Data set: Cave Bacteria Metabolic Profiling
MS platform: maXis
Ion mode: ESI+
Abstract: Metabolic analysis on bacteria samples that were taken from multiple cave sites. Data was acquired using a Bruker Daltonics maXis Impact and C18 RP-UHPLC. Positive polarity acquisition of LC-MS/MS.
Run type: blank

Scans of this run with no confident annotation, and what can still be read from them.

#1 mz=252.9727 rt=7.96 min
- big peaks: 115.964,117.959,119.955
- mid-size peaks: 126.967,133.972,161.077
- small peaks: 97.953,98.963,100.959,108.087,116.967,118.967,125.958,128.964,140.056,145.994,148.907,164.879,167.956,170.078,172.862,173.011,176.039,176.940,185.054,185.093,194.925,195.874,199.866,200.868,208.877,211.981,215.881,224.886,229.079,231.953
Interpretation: Likely inorganic or metal-containing ion. This scan alone may not settle the call. (p = 0.78)

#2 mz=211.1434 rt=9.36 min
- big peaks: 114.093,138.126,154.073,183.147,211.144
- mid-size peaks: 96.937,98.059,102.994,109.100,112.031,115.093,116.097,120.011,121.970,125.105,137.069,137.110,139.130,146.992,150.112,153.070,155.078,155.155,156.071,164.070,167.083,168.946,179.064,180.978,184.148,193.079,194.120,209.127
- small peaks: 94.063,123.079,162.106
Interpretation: [M+H]+ of C11H18N2O2; a weak lead is Cyclo(proline-leucine), CC(C)CC1NC(=O)C2CCCN2C1=O or something close to it.

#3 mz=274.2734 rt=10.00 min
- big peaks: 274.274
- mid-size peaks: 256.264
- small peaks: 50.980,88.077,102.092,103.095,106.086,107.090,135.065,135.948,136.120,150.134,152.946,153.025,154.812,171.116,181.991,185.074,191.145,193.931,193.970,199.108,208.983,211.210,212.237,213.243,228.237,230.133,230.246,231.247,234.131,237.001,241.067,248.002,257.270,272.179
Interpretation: C16H36NO2+; most likely C16H35NO2 as [M+H]+. No structure assigned. (p = 0.79).
Chance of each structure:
Palmitic acid, CCCCCCCCCCCCCCCC(=O)O as [M+NH4]+ (19%)
Lauryldiethanolamine, CCCCCCCCCCCCN(CCO)CCO as [M+H]+ (7%)
none of these (74%)
Fragment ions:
88.077 = C4H10NO+
102.092 = C5H12NO+
106.086 = C4H12NO2+
212.237 = C14H30N+ (loss of C2H6O2)
230.246 = C14H32NO+ (loss of C2H4O)
256.264 = C16H34NO+ (loss of H2O)
274.274 = C16H36NO2+ precursor

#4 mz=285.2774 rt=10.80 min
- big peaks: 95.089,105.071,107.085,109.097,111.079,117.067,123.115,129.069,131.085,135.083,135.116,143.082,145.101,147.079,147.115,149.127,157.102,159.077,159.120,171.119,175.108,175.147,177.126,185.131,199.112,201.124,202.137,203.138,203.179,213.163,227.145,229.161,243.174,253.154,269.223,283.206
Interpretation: Best ion formula, uncertain: C18H37O2+. This scan alone may not settle the call.

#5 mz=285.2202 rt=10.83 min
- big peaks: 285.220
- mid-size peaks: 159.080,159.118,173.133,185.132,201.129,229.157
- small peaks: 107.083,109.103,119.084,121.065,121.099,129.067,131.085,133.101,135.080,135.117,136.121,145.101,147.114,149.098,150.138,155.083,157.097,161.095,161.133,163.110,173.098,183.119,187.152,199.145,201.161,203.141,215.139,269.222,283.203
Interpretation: Best ion formula, uncertain: C20H29O+. (p = 0.85).
Chance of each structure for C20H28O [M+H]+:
3,4-didehydro retinol, CC(C=CC1=C(C)C=CCC1(C)C)=CC=CC(C)=CCO (9%)
Dehydroabietal, CC(C)c1ccc2c(c1)CCC1C(C)(C=O)CCCC21C (4%)
none of these (87%)
Fragment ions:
109.103 = C8H13+
119.084 = C9H11+
121.065 = C8H9O+
131.085 = C10H11+
133.101 = C10H13+
135.080 = C9H11O+
135.117 = C10H15+
145.101 = C11H13+
159.080 = C11H11O+
159.118 = C12H15+
161.095 = C11H13O+
161.133 = C12H17+
173.098 = C12H13O+
173.133 = C13H17+
183.119 = C14H15+
185.132 = C14H17+
201.129 = C14H17O+ (loss of C6H12)
229.157 = C16H21O+ (loss of C4H8)
285.220 = C20H29O+ precursor

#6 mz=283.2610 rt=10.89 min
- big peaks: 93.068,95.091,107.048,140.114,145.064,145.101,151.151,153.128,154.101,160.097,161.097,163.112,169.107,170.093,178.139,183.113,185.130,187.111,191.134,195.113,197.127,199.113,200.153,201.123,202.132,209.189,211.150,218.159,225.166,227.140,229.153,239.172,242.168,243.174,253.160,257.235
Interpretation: Best ion formula, uncertain: C18H35O2+. This scan alone may not settle the call. Much of the strong signal is not assigned to this ion.

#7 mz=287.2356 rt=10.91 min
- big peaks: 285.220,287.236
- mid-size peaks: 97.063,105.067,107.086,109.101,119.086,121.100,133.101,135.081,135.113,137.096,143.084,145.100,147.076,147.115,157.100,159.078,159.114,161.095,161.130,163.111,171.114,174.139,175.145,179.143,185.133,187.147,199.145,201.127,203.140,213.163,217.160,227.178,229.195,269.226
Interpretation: The ion is C20H31O+. (p = 1.00).
Fragment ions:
107.086 = C8H11+
109.101 = C8H13+
119.086 = C9H11+
121.100 = C9H13+
133.101 = C10H13+
135.081 = C9H11O+
137.096 = C9H13O+
143.084 = C11H11+
145.100 = C11H13+
147.115 = C11H15+
157.100 = C12H13+
161.095 = C11H13O+
163.111 = C11H15O+
179.143 = C12H19O+
185.133 = C14H17+
187.147 = C14H19+
201.127 = C14H17O+ (loss of C6H14)
213.163 = C16H21+ (loss of C4H10O)
217.160 = C15H21O+ (loss of C5H10)
227.178 = C17H23+ (loss of C3H8O)
229.195 = C17H25+ (loss of C3H6O)
269.226 = C20H29+ (loss of H2O)
287.236 = C20H31O+ precursor

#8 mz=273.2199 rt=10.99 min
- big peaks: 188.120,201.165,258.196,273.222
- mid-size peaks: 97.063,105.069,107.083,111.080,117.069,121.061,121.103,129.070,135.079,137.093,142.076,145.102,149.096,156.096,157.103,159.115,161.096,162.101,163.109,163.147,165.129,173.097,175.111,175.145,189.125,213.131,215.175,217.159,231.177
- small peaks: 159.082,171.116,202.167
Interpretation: Best ion formula, uncertain: C19H29O+. (p = 0.54).
Fragment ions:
105.069 = C8H9+
111.080 = C7H11O+
117.069 = C9H9+
121.103 = C9H13+
129.070 = C10H9+
135.079 = C9H11O+
145.102 = C11H13+
149.096 = C10H13O+
157.103 = C12H13+
159.082 = C11H11O+
159.115 = C12H15+
161.096 = C11H13O+
163.147 = C12H19+
165.129 = C11H17O+
171.116 = C13H15+
173.097 = C12H13O+
175.111 = C12H15O+ (loss of C7H14)
201.165 = C15H21+ (loss of C4H8O)
217.159 = C15H21O+ (loss of C4H8)
231.177 = C16H23O+ (loss of C3H6)
273.222 = C19H29O+ precursor

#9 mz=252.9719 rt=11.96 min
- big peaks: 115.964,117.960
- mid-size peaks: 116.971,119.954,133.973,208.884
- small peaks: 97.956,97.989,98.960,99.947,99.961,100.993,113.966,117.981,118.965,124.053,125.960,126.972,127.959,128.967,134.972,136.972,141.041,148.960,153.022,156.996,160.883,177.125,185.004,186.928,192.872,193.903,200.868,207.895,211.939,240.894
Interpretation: Likely inorganic or metal-containing ion. This scan alone may not settle the call. (p = 0.74)

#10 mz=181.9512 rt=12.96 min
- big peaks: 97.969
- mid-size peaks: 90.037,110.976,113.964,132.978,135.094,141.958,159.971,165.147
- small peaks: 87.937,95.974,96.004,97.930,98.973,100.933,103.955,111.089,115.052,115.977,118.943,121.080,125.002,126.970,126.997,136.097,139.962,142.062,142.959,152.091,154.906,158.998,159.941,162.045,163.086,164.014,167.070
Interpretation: Likely inorganic or metal-containing ion. This scan alone may not settle the call. (p = 0.76)

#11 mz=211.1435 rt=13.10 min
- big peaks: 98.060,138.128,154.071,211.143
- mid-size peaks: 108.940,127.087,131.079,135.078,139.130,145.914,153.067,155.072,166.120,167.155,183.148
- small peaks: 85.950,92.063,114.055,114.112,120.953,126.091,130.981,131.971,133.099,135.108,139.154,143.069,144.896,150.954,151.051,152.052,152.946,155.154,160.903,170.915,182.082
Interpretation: [M+H]+ of C11H18N2O2; a weak lead is Cyclo(proline-leucine), CC(C)CC1NC(=O)C2CCCN2C1=O or something close to it.

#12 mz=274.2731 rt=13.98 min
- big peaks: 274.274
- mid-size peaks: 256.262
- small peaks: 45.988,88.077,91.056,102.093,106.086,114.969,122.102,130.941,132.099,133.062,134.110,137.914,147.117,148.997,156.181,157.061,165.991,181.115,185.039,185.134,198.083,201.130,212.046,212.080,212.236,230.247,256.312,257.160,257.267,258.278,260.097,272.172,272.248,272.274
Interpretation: Best ion formula, uncertain: C16H36NO2+. (p = 0.66).
Chance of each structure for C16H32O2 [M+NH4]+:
Palmitic acid, CCCCCCCCCCCCCCCC(=O)O (18%)
none of these (82%)
Fragment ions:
88.077 = C4H10NO+
102.093 = C5H12NO+
106.086 = C4H12NO2+
212.236 = C14H30N+ (loss of C2H6O2)
230.247 = C14H32NO+ (loss of C2H4O)
256.262 = C16H34NO+ (loss of H2O)
274.274 = C16H36NO2+ precursor

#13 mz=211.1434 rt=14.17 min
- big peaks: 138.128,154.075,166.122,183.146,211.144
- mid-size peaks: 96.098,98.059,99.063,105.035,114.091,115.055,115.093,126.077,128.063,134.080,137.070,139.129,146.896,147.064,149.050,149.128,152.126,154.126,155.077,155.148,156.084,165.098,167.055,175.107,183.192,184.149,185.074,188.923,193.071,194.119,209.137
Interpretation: [M+H]+ of C11H18N2O2; a weak lead is Cyclo(proline-leucine), CC(C)CC1NC(=O)C2CCCN2C1=O or something close to it.

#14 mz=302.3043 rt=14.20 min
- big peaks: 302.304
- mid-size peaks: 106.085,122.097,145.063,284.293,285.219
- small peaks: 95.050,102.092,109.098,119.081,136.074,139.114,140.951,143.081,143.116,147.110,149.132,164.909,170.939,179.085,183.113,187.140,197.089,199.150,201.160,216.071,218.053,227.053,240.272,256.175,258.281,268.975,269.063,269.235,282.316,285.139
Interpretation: Best ion formula, uncertain: C18H40NO2+.

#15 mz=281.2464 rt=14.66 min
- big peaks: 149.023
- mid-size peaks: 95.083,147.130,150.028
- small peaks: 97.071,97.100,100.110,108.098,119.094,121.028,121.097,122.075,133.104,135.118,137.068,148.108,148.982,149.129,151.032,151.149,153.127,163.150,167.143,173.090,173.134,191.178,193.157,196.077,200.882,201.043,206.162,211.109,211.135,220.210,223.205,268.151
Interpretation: Low-mass fragments fit 151.149 C11H19+, 135.118 C10H15+, 97.100 C7H13+. No formula scored well. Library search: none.
